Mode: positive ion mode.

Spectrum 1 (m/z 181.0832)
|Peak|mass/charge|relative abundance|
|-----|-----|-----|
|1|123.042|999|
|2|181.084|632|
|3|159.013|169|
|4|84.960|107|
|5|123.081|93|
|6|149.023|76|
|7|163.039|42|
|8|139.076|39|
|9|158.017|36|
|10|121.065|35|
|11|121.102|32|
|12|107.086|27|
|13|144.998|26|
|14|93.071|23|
Best ion formula, uncertain: C8H14NaO3+.
Possible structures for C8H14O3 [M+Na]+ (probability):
  1-hydroxypropyl 2-methylbut-2-enoate, CC=C(C)C(=O)OC(O)CC, p=27%
  4-hydroxy-4-methylheptane-2,6-dione, CC(=O)CC(C)(O)CC(C)=O, p=9%
  1-hydroxypropyl 3-methylbut-2-enoate, CCC(O)OC(=O)C=C(C)C, p=7%
  6-hydroxy-6-methylheptane-2,4-dione, CC(=O)CC(=O)CC(C)(C)O, p=6%
  other, p=51%

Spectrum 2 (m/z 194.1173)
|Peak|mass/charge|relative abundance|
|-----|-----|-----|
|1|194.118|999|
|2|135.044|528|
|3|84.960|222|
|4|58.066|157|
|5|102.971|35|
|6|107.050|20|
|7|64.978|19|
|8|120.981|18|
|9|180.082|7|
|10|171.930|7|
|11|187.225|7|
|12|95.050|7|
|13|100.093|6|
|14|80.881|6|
Losses from the precursor: C3H9N to 135.044. Tentatively (4-carboxyphenyl)methyl-trimethylazanium, C[N+](C)(C)Cc1ccc(C(=O)O)cc1 (C11H16NO2, [M]+).
Possible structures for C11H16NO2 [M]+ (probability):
  (4-carboxyphenyl)methyl-trimethylazanium, C[N+](C)(C)Cc1ccc(C(=O)O)cc1, p=53%
  (3-carboxyphenyl)methyl-trimethylazanium, C[N+](C)(C)Cc1cccc(C(=O)O)c1, p=5%
  other, p=42%

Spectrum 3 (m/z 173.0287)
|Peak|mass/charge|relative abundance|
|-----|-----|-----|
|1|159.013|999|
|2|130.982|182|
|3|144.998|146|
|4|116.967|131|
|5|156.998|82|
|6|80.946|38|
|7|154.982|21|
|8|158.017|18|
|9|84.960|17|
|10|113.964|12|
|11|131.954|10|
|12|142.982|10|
Probably not a sample metabolite as such: magnesium adduct ion, MgC4H6N4ONa+.

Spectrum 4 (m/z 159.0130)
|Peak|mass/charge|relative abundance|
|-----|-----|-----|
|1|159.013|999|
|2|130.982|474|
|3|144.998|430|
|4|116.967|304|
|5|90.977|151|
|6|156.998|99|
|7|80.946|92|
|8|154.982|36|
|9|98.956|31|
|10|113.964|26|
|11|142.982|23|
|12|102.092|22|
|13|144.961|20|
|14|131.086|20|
Likely inorganic or metal-containing ion.

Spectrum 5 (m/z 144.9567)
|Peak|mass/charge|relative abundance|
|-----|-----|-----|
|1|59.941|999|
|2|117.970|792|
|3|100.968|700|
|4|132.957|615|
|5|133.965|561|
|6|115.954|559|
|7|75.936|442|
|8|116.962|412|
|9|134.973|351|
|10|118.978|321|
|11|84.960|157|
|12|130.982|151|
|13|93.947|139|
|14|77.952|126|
Likely inorganic or metal-containing ion.

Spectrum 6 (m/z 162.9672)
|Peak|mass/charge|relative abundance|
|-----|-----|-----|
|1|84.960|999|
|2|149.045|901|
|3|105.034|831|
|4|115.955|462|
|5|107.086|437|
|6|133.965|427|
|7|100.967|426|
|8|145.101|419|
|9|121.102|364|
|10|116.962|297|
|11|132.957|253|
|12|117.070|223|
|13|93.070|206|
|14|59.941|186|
Likely inorganic or metal-containing ion.

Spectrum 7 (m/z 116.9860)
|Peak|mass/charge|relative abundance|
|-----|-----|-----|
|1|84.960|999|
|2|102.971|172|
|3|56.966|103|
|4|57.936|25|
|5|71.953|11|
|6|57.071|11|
Likely inorganic or metal-containing ion.

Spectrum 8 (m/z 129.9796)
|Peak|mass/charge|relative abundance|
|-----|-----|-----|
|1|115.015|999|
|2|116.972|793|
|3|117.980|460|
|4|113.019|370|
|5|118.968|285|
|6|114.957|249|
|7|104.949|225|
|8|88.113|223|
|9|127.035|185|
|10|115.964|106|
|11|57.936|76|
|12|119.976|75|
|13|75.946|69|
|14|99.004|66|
Likely inorganic or metal-containing ion.

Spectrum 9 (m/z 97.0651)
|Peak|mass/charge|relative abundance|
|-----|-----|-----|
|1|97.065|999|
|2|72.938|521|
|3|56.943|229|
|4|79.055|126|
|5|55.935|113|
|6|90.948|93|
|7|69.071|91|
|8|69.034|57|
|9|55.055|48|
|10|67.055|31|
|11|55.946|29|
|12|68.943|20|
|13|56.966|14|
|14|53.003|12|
Losses from the precursor: H2O to 79.055, CO to 69.071, C2H4 to 69.034. Best ion formula, uncertain: C6H9O+. This spectrum alone may not be enough to confirm it.

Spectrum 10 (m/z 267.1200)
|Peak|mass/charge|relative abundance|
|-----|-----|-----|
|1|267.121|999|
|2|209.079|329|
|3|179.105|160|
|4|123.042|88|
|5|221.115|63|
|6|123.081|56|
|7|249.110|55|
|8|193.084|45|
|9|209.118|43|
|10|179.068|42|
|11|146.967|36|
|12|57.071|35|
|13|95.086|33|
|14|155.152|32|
Losses from the precursor: H2O to 249.110, CH2O2 to 221.115. Assigned ions: 221.115 C11H18NaO3+, 209.079 C9H14NaO4+, 179.105 C9H16NaO2+, 123.042 C5H8NaO2+. C12H20NaO5+; most likely C12H20O5 as [M+Na]+. No structure assigned.

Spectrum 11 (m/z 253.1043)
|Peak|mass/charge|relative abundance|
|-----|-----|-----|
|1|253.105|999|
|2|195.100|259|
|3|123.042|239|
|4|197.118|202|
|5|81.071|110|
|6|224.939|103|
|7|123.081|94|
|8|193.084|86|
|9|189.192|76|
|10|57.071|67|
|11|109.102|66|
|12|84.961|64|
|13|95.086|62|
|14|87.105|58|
Losses from the precursor: C2H4O2 to 193.084. Small ions: 123.081 C8H11O+, 109.102 C8H13+, 95.086 C7H11+, 81.071 C6H9+, 57.071 C4H9+.

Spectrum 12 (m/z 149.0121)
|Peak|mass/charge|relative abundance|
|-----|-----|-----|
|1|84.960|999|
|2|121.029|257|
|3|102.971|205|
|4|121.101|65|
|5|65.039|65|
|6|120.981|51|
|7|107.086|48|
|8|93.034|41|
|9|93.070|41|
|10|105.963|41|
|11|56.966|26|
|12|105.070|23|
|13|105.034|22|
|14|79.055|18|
Losses from the precursor: C2H6O to 102.971.

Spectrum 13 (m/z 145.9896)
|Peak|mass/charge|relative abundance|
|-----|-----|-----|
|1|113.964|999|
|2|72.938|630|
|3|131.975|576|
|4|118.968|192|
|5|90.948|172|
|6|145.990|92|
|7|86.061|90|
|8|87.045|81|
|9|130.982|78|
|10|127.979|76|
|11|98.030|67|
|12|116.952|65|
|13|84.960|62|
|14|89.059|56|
Likely inorganic or metal-containing ion.

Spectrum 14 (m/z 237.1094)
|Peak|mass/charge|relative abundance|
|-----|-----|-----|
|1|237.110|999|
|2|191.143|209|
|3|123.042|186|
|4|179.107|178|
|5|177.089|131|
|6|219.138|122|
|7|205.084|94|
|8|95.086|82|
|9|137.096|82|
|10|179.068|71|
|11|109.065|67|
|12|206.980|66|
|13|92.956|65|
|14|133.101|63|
Losses from the precursor: CH4O to 205.084, C2H4O2 to 177.089. Small ions: 109.065 C7H9O+, 95.086 C7H11+.

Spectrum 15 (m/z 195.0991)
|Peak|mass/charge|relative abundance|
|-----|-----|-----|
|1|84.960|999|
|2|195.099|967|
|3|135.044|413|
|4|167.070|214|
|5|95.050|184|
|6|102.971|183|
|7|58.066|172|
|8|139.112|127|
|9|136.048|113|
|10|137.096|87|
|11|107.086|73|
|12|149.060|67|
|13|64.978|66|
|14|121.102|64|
Best ion formula, uncertain: C9H16NaO3+. This spectrum alone may not be enough to confirm it.

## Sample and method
Mass spectrometer: Q Exactive
Preparation in this study: Chemical standards in 96-well plate, positive mode MS/MS on a Q Exactive.
Method: positive mode, Q Exactive
Run type: standard
Project: MSMS-Chooser - GNPS00003
